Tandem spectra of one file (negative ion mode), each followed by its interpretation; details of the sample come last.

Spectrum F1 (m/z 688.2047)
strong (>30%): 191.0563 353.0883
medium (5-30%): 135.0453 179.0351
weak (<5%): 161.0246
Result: Ranked ion formulas (unconfirmed): C36H34NO13- 0.31. Energy setting: 27.5.

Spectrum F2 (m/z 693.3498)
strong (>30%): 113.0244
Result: Ion formula probably C36H53O13-. Estimated probability 0.82. Energy setting: 27.5.
Fragment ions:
113.0244 = C5H5O3-

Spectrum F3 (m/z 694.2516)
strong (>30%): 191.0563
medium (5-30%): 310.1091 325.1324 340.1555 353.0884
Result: Ranked ion formulas (unconfirmed): C36H40NO13- 0.38. Energy setting: 27.5.

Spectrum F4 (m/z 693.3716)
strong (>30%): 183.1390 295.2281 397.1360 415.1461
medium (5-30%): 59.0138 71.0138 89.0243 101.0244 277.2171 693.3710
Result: Ion formula probably C33H57O15-. Estimated probability 0.86. Energy setting: 27.5.
Fragment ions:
59.0138 = C2H3O2-
71.0138 = C3H3O2-
89.0243 = C3H5O3-
101.0244 = C4H5O3-
183.1390 = C11H19O2-
277.2171 = C18H29O2-
295.2281 = C18H31O3-
397.1360 = C15H25O12-
415.1461 = C15H27O13-
693.3710 = precursor

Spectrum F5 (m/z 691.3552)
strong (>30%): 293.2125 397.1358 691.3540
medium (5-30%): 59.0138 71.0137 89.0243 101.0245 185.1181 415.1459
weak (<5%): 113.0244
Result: Ion formula probably C33H55O15-. Estimated probability 0.80. Energy setting: 27.5.
Fragment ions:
59.0138 = C2H3O2-
71.0137 = C3H3O2-
89.0243 = C3H5O3-
101.0245 = C4H5O3-
113.0244 = C5H5O3-
185.1181 = C10H17O3-
293.2125 = C18H29O3-
397.1358 = C15H25O12-
415.1459 = C15H27O13-
691.3540 = precursor

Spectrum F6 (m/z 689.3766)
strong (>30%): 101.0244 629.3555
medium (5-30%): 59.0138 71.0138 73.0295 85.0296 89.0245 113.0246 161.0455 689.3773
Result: Ion formula probably C34H57O14-. Estimated probability 0.63. Energy setting: 27.5.
Fragment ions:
59.0138 = C2H3O2-
71.0138 = C3H3O2-
73.0295 = C3H5O2-
85.0296 = C4H5O2-
89.0245 = C3H5O3-
101.0244 = C4H5O3-
113.0246 = C5H5O3-
161.0455 = C6H9O5-
629.3555 = C32H53O12-
689.3773 = precursor

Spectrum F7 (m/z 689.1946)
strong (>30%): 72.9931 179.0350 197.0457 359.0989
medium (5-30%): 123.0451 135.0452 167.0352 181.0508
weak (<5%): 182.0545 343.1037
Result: Ion formula probably C29H37O19-. Estimated probability 0.80. Energy setting: 27.5.
Fragment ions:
72.9931 = C2HO3-
123.0451 = C7H7O2-
135.0452 = C8H7O2-
167.0352 = C8H7O4-
179.0350 = C9H7O4-
181.0508 = C9H9O4-
197.0457 = C9H9O5-
343.1037 = C15H19O9-
359.0989 = C15H19O10-

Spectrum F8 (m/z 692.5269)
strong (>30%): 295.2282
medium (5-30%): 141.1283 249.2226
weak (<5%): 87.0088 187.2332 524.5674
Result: Ranked ion formulas (unconfirmed): C44H70NO5- 0.38. Energy setting: 27.5.

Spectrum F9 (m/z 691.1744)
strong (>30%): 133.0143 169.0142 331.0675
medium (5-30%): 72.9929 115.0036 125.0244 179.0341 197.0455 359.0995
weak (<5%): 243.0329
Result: Ion formula probably C28H35O20-. Estimated probability 0.84. Energy setting: 27.5.
Fragment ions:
72.9929 = C2HO3-
115.0036 = C4H3O4-
125.0244 = C6H5O3-
133.0143 = C4H5O5-
169.0142 = C7H5O5-
179.0341 = C9H7O4-
197.0455 = C9H9O5-
331.0675 = C13H15O10-
359.0995 = C15H19O10-

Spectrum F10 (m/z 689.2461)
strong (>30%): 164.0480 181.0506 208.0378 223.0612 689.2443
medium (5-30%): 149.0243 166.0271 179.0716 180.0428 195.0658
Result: Ranked ion formulas (unconfirmed): C35H37N4O11- 0.08. Energy setting: 27.5.

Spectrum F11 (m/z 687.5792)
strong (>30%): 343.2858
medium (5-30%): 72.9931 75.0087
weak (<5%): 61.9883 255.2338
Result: The ion at 343.2858 would be the monomer if this is a proton-bound dimer. Ranked ion formulas (unconfirmed): C40H79O8- 0.81; C41H75N4O4- 0.17. If C40H79O8-: assigned ions: 343.2858 C20H39O4-, 75.0087 C2H3O3-, 72.9931 C2HO3-. Energy setting: 27.5.

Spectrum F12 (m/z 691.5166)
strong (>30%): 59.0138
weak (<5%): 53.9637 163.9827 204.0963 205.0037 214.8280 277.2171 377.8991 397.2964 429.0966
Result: Ion formula probably C41H71O8-. Estimated probability 0.81. Energy setting: 27.5.
Fragment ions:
59.0138 = C2H3O2-
277.2171 = C18H29O2-

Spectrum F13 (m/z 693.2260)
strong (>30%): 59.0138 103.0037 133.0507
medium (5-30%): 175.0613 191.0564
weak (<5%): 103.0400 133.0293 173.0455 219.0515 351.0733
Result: Ranked ion formulas (unconfirmed): C29H41O19- 0.87. If C29H41O19-: peaks explained: 191.0564 C7H11O6-, 175.0613 C7H11O5-, 173.0455 C7H9O5-, 133.0507 C5H9O4-, 103.0400 C4H7O3-, 103.0037 C3H3O4-, 59.0138 C2H3O2-. Energy setting: 27.5.

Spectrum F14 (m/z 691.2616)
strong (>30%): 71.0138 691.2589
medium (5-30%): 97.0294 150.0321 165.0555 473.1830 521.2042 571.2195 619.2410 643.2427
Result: Ion formula probably C34H43O15-. Estimated probability 0.51. Energy setting: 27.5.
Fragment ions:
71.0138 = C3H3O2-
97.0294 = C5H5O2-
150.0321 = C8H6O3-•
165.0555 = C9H9O3-
473.1830 = C25H29O9-
521.2042 = C26H33O11-
571.2195 = C30H35O11-
619.2410 = C31H39O13-
643.2427 = C33H39O13-
691.2589 = precursor

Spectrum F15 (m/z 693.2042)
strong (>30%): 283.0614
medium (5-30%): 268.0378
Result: Ion C32H37O17-, likely [M-H]- of C32H38O17; structure open. Estimated probability 0.80. Energy setting: 27.5.
Fragment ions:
268.0378 = C15H8O5-•
283.0614 = C16H11O5-

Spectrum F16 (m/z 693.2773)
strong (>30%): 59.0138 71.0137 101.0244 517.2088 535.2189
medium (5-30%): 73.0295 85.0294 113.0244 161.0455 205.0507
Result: Ion C34H45O15-, likely [M-H]- of C34H46O15; structure open. Estimated probability 0.80. Energy setting: 27.5.
Structure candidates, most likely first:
0.33 Nomilin glucoside, CC(=O)OC1CC(=O)OC(C)(C)C2CC(=O)C3(C)C(CCC(C)(C(OC4OC(CO)C(O)C(O)C4O)c4ccoc4)C34OC4C(=O)O)C12C as [M-H]-
0.12 COC(=O)C1(C)C(C2(C)C=CC(=O)C(C)(C)C2COC2OC(CO)C(O)C(O)C2O)CCC2(C)C(c3ccoc3)OC(=O)C3OC321 as [M+HCOO]-
0.04 CC(=O)OC(CC(=O)O)C1(C)C(C(C)(C)OC2OC(CO)C(O)C(O)C2O)CC(=O)C2(C)C1CCC1(C)C(c3ccoc3)OC(=O)C3OC312 as [M-H]-
0.51 other
Fragment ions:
59.0138 = C2H3O2-
71.0137 = C3H3O2-
73.0295 = C3H5O2-
85.0294 = C4H5O2-
101.0244 = C4H5O3-
113.0244 = C5H5O3-
161.0455 = C6H9O5-
205.0507 = C11H9O4-
517.2088 = C27H33O10-
535.2189 = C27H35O11-

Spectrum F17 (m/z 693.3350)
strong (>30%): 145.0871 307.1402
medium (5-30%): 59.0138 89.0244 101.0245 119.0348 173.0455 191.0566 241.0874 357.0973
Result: Ranked ion formulas (unconfirmed): C32H53O16- 0.79; C33H57O11S2- 0.11. If C32H53O16-: main product ions: 357.0973 C19H17O7-, 307.1402 C13H23O8-, 241.0874 C15H13O3-, 191.0566 C7H11O6-, 173.0455 C7H9O5-, 145.0871 C7H13O3-, 119.0348 C4H7O4-, 101.0245 C4H5O3-, 89.0244 C3H5O3-, 59.0138 C2H3O2-. Energy setting: 27.5.

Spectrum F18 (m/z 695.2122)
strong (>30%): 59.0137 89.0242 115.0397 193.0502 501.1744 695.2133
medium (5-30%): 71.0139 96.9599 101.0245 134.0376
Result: Low-mass fragments fit 115.0397 C5H7O3-, 101.0245 C4H5O3-, 89.0242 C3H5O3-, 71.0139 C3H3O2-, 59.0137 C2H3O2-. Commonly read as 89.0242 (lactate), though other structures fit. Energy setting: 27.5.

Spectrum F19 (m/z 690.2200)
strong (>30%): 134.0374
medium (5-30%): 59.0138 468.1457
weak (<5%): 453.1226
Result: Low-mass fragments fit 59.0138 C2H3O2-. Ranked ion formulas (unconfirmed): C36H36NO13- 0.49. Energy setting: 27.5.

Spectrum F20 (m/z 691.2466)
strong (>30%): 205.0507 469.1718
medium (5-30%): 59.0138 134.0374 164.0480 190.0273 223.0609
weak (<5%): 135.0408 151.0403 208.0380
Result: Ion C30H43O18-, likely [M+CH3COO]- of C28H40O16; structure open. Estimated probability 0.89. Energy setting: 27.5.
Fragment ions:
59.0138 = C2H3O2-
134.0374 = C8H6O2-•
151.0403 = C8H7O3-
190.0273 = C10H6O4-•
205.0507 = C11H9O4-
223.0609 = C11H11O5-
469.1718 = C22H29O11-

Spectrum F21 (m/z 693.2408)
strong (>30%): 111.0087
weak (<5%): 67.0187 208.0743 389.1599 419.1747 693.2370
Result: Ion formula probably C33H41O16-. Estimated probability 0.79. Energy setting: 27.5.
Fragment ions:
111.0087 = C5H3O3-
389.1599 = C21H25O7-
693.2370 = precursor

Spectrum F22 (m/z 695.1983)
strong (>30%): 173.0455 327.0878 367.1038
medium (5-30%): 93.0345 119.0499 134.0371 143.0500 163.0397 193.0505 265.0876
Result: Ion formula probably C35H35O15-. Estimated probability 0.60. Energy setting: 27.5.
Fragment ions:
93.0345 = C6H5O-
119.0499 = C8H7O-
143.0500 = C10H7O-
163.0397 = C9H7O3-
173.0455 = C7H9O5-
193.0505 = C10H9O4-
265.0876 = C17H13O3-
327.0878 = C18H15O6-
367.1038 = C17H19O9-

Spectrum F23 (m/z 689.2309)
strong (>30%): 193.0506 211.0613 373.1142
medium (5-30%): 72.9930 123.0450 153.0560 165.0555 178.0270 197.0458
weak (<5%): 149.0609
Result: Ion formula probably C30H41O18-. Estimated probability 0.64. Energy setting: 27.5.
Fragment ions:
72.9930 = C2HO3-
123.0450 = C7H7O2-
149.0609 = C9H9O2-
153.0560 = C8H9O3-
165.0555 = C9H9O3-
193.0506 = C10H9O4-
197.0458 = C9H9O5-
211.0613 = C10H11O5-
373.1142 = C16H21O10-

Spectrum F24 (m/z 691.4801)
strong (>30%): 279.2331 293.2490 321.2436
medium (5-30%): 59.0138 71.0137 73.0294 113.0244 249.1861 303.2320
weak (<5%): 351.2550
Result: Ranked ion formulas (unconfirmed): C40H67O9- 0.78. Top candidate: [M-H]- of C40H68O9. If C40H67O9-: assigned ions: 351.2550 C21H35O4-, 321.2436 C20H33O3-, 303.2320 C20H31O2-, 293.2490 C19H33O2-, 279.2331 C18H31O2-, 249.1861 C16H25O2-, 113.0244 C5H5O3-, 73.0294 C3H5O2-, 71.0137 C3H3O2-, 59.0138 C2H3O2-. Energy setting: 27.5.

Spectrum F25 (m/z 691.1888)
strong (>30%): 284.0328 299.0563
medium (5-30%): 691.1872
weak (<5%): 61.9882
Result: Ion C32H35O17-, likely [M-H]- of C32H36O17; structure open. Estimated probability 0.83. Energy setting: 27.5.
Fragment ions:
284.0328 = C15H8O6-•
299.0563 = C16H11O6-
691.1872 = precursor

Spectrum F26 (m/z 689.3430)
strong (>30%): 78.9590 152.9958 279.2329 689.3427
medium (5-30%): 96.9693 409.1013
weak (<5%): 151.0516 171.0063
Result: Ion C30H59O13P2-, likely [M-H]- of C30H60O13P2; structure open. Estimated probability 0.99. Energy setting: 27.5.
Structure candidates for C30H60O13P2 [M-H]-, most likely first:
0.26 PGP(i-12:0/i-12:0), CC(C)CCCCCCCCC(=O)OCC(COP(=O)(O)OCC(O)COP(=O)(O)O)OC(=O)CCCCCCCCC(C)C
0.15 CCCCCCCCCCCCCCCCCCCCCC(=O)OCC(COP(=O)(O)OCC(O)COP(=O)(O)O)OC(C)=O
0.07 CCCCCCCCCCCCCCCCCCCCC(=O)OC(COC(=O)CC)COP(=O)(O)OCC(O)COP(=O)(O)O
0.06 CCCCCCCCCCCCCCCC(=O)OC(COC(=O)CCCCCCC)COP(=O)(O)OCC(O)COP(=O)(O)O
0.06 CCCCCCCCCCCCCCCCCCCCC(=O)OCC(COP(=O)(O)OCC(O)COP(=O)(O)O)OC(=O)CC
0.40 other
Fragment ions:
78.9590 = O3P-
96.9693 = H2O4P-
152.9958 = C3H6O5P-
279.2329 = C18H31O2-
689.3427 = precursor

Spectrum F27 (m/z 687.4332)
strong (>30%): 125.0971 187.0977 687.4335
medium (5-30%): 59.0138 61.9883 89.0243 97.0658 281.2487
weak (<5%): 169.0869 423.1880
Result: Low-mass fragments fit 125.0971 C8H13O-, 97.0658 C6H9O-, 89.0243 C3H5O3-, 59.0138 C2H3O2-. Ranked ion formulas (unconfirmed): C37H59N4O8- 0.23. Energy setting: 27.5.

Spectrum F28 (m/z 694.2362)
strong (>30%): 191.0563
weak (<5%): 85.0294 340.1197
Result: Ranked ion formulas (unconfirmed): C32H40NO16- 0.83. Energy setting: 27.5.

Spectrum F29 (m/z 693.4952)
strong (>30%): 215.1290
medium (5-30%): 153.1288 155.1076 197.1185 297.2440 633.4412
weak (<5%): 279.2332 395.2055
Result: Low-mass fragments fit 155.1076 C9H15O2-, 153.1288 C10H17O-. Energy setting: 27.5.

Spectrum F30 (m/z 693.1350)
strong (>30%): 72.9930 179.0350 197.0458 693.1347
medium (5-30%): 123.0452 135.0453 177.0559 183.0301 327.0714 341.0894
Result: Low-mass fragments fit 123.0452 C7H7O2-, 72.9930 C2HO3-. Energy setting: 27.5.

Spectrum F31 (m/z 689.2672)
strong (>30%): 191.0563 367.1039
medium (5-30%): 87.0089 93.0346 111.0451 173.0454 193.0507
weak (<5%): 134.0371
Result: Ranked ion formulas (unconfirmed): C31H45O17- 0.87. If C31H45O17-: fragments: 367.1039 C17H19O9-, 193.0507 C10H9O4-, 191.0563 C7H11O6-, 173.0454 C7H9O5-, 111.0451 C6H7O2-, 93.0346 C6H5O-, 87.0089 C3H3O3-. Energy setting: 27.5.

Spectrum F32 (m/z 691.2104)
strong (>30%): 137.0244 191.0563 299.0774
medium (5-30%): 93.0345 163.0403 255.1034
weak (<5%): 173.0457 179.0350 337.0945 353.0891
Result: Ion formula probably C29H39O19-. Estimated probability 0.81. Energy setting: 27.5.
Fragment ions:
93.0345 = C6H5O-
137.0244 = C7H5O3-
163.0403 = C9H7O3-
173.0457 = C7H9O5-
191.0563 = C7H11O6-
255.1034 = C16H15O3-
299.0774 = C13H15O8-

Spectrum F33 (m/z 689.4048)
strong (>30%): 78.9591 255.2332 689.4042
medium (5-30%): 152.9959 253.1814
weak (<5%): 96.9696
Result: Ion formula probably C35H62O11P-. Estimated probability 0.52. Energy setting: 27.5.
Structure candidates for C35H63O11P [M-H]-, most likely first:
0.15 CCCCCC(O)C=CC1C(=O)CC(O)C1CCCCCCC(=O)OCC(COP(=O)(O)O)OC(=O)CCCCCCCCC(C)C
0.85 other
Fragment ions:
78.9591 = O3P-
96.9696 = H2O4P-
152.9959 = C3H6O5P-
253.1814 = C15H25O3-
255.2332 = C16H31O2-
689.4042 = precursor

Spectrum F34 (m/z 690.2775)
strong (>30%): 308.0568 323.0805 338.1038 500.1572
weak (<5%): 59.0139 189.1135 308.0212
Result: Ranked ion formulas (unconfirmed): C34H44NO14- 0.57. Top candidate: [M-H]- of C34H45NO14. If C34H44NO14-: main product ions: 500.1572 C25H26NO10-, 338.1038 C19H16NO5-, 308.0568 C17H10NO5-, 59.0139 C2H3O2-. Energy setting: 27.5.

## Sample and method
Species named by the depositors: Coptis chinensis
Mass spectrometer: Q Exactive
Project: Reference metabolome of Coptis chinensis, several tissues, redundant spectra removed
